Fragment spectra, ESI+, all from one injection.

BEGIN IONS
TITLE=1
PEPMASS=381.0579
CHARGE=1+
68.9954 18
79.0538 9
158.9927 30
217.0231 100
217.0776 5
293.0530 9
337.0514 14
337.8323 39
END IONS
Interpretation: Ion formula probably C18H14NaO8+. A better scan would help confirm this. Much of the strong signal is not assigned to this ion. Retention time: 7.8 min.

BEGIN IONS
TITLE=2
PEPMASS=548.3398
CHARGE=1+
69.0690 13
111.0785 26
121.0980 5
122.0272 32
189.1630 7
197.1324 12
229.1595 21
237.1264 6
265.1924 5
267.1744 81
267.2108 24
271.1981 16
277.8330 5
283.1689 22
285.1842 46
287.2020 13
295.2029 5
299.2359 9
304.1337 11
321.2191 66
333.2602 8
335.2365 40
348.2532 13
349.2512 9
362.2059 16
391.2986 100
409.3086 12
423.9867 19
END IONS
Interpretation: Ion formula probably C31H50NO5S+. Estimated probability 0.53. Retention time: 7.8 min.

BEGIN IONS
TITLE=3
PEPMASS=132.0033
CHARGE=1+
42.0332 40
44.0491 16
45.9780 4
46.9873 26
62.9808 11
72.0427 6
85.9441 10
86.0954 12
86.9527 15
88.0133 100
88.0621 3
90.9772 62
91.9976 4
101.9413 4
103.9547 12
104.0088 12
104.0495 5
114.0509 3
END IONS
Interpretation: Likely inorganic or metal-containing ion. A better scan would help confirm this. Estimated probability 0.78. Retention time: 7.9 min.

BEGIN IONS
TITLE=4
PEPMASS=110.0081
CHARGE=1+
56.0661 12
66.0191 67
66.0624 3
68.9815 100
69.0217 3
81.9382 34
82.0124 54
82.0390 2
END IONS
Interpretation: Likely inorganic or metal-containing ion. Estimated probability 0.80. Retention time: 7.9 min.

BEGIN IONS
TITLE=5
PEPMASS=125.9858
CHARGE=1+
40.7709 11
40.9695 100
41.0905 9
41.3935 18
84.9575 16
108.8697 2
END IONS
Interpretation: Likely inorganic or metal-containing ion. A better scan would help confirm this. Estimated probability 0.78. Retention time: 7.9 min.

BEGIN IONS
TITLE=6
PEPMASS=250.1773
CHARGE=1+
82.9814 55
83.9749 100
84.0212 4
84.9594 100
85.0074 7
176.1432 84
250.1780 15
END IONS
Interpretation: The ion is C13H25NNaO2+. Another ion of the same compound would help confirm this. Much of the strong signal is not assigned to this ion. Retention time: 8.1 min.

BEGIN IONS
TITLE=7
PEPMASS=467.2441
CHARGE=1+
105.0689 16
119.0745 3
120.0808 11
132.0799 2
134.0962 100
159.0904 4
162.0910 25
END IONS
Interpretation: Ion formula probably C29H31N4O2+. A better scan would help confirm this. Estimated probability 0.87. Retention time: 8.2 min.

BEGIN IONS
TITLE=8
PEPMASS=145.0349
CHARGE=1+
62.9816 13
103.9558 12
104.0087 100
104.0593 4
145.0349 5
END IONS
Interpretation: Likely inorganic or metal-containing ion. A better scan would help confirm this. Estimated probability 0.76. Retention time: 8.2 min.

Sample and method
Species: Aspergillus section Flavi
Instrument: Agilent Quadrupole Time-of-Flight LC/MS
Run details: time: 7 days; extract: isopropanol:ethyl acetate (1:3) with 1% formic acid; material: agar culture plugs; medium: Czapek yeast agar (CYA)
Data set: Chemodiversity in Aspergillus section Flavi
